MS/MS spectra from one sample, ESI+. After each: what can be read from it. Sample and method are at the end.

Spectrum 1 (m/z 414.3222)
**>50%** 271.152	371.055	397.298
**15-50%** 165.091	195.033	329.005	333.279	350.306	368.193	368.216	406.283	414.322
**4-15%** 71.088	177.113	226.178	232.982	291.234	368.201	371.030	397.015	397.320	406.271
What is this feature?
Neutral losses: NH3 to 397.298, CH2O2 + H2O to 350.306. RT = 1.6 min

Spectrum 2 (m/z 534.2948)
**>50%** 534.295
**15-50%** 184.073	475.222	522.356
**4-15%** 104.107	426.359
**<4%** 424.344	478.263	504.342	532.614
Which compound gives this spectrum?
Tentative composition C24H50KNO7P+. RT = 1.6 min

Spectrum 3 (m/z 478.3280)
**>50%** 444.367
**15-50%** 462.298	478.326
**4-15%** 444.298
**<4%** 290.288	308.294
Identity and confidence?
Tentative composition C24H49NO6P+. Much of the strong signal is not assigned to this ion. RT = 1.7 min

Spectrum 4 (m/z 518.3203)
**>50%** 518.322 [C24H50NNaO7P+ precursor]
**15-50%** 459.248 [C21H41NaO7P+ (loss of C3H9N)]	496.338
**4-15%** 104.107 [C5H14NO+]	184.073	313.275 [C19H37O3+]	478.328	499.346
**<4%** 146.981 [C2H5NaO4P+]	481.336
Annotation?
Probably LPC 16:0, C24H50NO7P, as [M+Na]+. RT = 1.7 min

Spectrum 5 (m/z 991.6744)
**>50%** 496.341	991.671 [C48H101N2O14P2+ precursor]
**15-50%** 616.177
**4-15%** 184.073 [C5H15NO4P+]	478.329	518.321	557.170	594.310	594.376 [C29H57NO9P+]	600.465	616.285 [C22H52NO14P2+]	690.364
**<4%** 459.250	599.435	600.309
What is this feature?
A weak lead: LPC 16:0, C24H50NO7P, [2M+H]+. This ion alone may not settle the call. RT = 1.7 min

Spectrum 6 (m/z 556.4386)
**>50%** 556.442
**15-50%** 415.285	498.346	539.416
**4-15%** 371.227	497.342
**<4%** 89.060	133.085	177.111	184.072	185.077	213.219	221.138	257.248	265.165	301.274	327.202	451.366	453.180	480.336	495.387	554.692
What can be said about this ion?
Likely Octaethylene glycol monododecyl ether, CCCCCCCCCCCCOCCOCCOCCOCCOCCOCCOCCOCCO or a close isomer (C28H58O9, [M+NH4]+). RT = 1.7 min

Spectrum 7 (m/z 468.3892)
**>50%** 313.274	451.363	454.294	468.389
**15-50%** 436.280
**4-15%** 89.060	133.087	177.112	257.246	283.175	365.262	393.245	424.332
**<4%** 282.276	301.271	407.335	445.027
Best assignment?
Ion formula C24H54NO7+; adduct and structure open. A better scan would help confirm this. RT = 1.8 min

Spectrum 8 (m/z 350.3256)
**>50%** 333.300 [C19H41O4+ (loss of NH3)]
**15-50%** 151.096 [C6H15O4+]
**4-15%** 57.073	71.088	85.102 [C6H13+]	89.061	137.045	138.048
**<4%** 133.087	235.205	315.270
What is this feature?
Tentative composition C19H44NO4+. This ion alone may not settle the call. RT = 1.8 min

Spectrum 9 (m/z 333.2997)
**>50%** 151.096 [C6H15O4+]	333.301 [C19H41O4+ precursor]
**15-50%** 57.073	71.086 [C5H11+]	89.060	139.122	195.035	241.277
**4-15%** 57.079	58.068	59.065	85.101 [C6H13+]	91.062	127.148 [C9H19+]	147.124	221.076	237.078	240.269
**<4%** 139.105	150.065	273.213	274.971
Annotation?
Tentatively 2-[2-(2-tridecoxyethoxy)ethoxy]ethanol, CCCCCCCCCCCCCOCCOCCOCCO or a related isomer (C19H40O4, [M+H]+). RT = 1.8 min.
Ranked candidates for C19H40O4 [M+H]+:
2-[2-(2-tridecoxyethoxy)ethoxy]ethanol, CCCCCCCCCCCCCOCCOCCOCCO 0.57
something else 0.43

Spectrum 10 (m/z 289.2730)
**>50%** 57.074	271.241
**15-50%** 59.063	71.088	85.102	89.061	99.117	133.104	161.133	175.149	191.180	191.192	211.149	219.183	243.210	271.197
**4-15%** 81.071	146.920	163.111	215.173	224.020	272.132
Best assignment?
Small ions: 99.117 C7H15+, 89.061 C4H9O2+, 85.102 C6H13+. Commonly read as 89.061 (polyethylene glycol unit), though other structures fit. RT = 1.9 min

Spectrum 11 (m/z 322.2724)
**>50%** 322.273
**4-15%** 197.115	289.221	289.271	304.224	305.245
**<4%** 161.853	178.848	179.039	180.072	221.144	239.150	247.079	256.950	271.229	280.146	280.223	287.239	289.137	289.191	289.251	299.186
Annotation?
Tentative composition C20H36NO2+. RT = 1.9 min

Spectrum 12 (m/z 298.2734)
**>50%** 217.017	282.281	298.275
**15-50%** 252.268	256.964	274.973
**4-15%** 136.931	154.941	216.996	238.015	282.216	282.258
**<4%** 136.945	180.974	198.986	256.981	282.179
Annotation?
Tentative composition C18H36NO2+. RT = 1.9 min

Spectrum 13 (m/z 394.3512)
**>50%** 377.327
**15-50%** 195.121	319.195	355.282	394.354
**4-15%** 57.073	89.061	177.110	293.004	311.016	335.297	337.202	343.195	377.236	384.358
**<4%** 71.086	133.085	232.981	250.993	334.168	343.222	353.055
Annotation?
Tentative composition C21H48NO5+. RT = 1.9 min

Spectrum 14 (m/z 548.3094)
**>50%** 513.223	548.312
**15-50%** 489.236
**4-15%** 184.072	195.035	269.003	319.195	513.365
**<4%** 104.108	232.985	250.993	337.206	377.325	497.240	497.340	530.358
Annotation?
Neutral losses: C3H9N to 489.236. Small ions: 104.108 C5H14NO+. RT = 1.9 min

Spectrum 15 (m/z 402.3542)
**>50%** 283.264 [C18H35O2+]	333.300 [C19H41O4+ (loss of C4H7N)]	402.358 [C23H48NO4+ precursor]
**15-50%** 399.307
**4-15%** 299.165	303.222	320.202	321.226	336.328 [C22H42NO+ (loss of CH6O3)]	350.326	399.251
**<4%** 151.096	319.201	319.297	321.237	332.240	350.264	399.355
Identity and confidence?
Tentative composition C23H48NO4+. A better scan would help confirm this. RT = 2.0 min

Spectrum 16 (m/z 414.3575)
**>50%** 414.358 [C24H48NO4+ precursor]
**15-50%** 283.263 [C18H35O2+]	402.357	412.391
**4-15%** 85.030	333.299 [C19H41O4+ (loss of C5H7N)]
**<4%** 59.063	60.085	217.020	218.021	253.253	271.269	320.200	321.229	336.331	350.323	355.281	355.303	399.252	399.312	402.195	412.343
What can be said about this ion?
Tentative composition C24H48NO4+. RT = 2.0 min

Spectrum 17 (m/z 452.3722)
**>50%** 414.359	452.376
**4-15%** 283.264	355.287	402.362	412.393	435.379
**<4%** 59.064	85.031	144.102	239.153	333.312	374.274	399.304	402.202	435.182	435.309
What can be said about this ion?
Candidate ion formulas, none certain: C27H50NO4+ (43% of fragment height). Under C27H50NO4+: fragment formulas: 414.359 C24H48NO4+, 283.264 C18H35O2+. RT = 2.0 min

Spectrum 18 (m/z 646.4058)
**>50%** 646.407 [C33H61NO9P+ precursor]
**15-50%** 184.073 [C5H15NO4P+]	480.348	620.393 [C31H59NO9P+ (loss of C2H2)]
**4-15%** 452.376 [C27H50NO4+]	575.315
**<4%** 104.109	319.194	337.209	414.358	417.296	426.358 [C25H48NO4+]	462.298	510.357	540.432	558.317 [C28H49NO8P+ (loss of C5H12O)]	599.331	599.406	599.441	599.485	620.309	620.344
Annotation?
A weak lead: PS O-27:3, C33H60NO9P, [M+H]+. A better scan would help confirm this. RT = 2.0 min

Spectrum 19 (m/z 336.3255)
**>50%** 319.299 [C22H39O+ (loss of NH3)]	336.325 [C22H42NO+ precursor]
**15-50%** 301.290 [C22H37+ (loss of H2O + NH3)]
**4-15%** 55.057	69.072	81.071	83.086 [C6H11+]	95.086 [C7H11+]	97.103	109.102	147.117 [C11H15+]	149.133 [C11H17+]	151.096	161.134
**<4%** 57.073	89.061	135.117	137.131	153.129	198.184	235.241 [C17H31+]	275.269
What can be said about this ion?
Tentative composition C22H42NO+. RT = 2.0 min

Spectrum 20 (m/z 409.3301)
**>50%** 319.299 [C22H39O+ (loss of C3H6O3)]	336.326	409.331 [C25H45O4+ precursor]
**15-50%** 151.075 [C9H11O2+]	165.090 [C10H13O2+]	177.091 [C11H13O2+]	301.288 [C22H37+]
**4-15%** 57.072	71.087 [C5H11+]	85.102 [C6H13+]	163.074	179.106 [C11H15O2+]	191.108	195.101 [C11H15O3+]	205.122 [C13H17O2+]	237.147	265.179 [C16H25O3+]	279.194	293.211 [C18H29O3+]	307.229 [C19H31O3+]	335.261	373.314
Identity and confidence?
Tentative composition C25H45O4+. RT = 2.0 min

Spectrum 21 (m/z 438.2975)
**>50%** 438.299 [C21H45NO6P+ precursor]
**15-50%** 266.284 [C18H36N+]	284.296 [C18H38NO+]
**4-15%** 319.299	336.328	409.331	420.287 [C21H43NO5P+ (loss of H2O)]
**<4%** 151.075 [C9H11O2+]	155.010 [C3H8O5P+]	163.073	165.091 [C10H13O2+]	177.092 [C11H13O2+]	191.108	239.149	251.167	293.210	301.295	307.226	364.261 [C18H39NO4P+ (loss of C3H6O2)]	373.311	395.259	421.353
What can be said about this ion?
Probably LPE O-16:1, C21H44NO6P, as [M+H]+. RT = 2.0 min

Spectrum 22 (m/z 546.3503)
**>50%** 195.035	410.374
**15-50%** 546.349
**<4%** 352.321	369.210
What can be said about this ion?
Tentative composition C26H54NNaO7P+. A better scan would help confirm this. RT = 2.1 min

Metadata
Source: Rattus norvegicus
Preparation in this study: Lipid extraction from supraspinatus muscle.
Run details: setting: right shoulder; time: 0 days after surgery; material: supraspinatus muscle; health: rotator cuff tear
Project: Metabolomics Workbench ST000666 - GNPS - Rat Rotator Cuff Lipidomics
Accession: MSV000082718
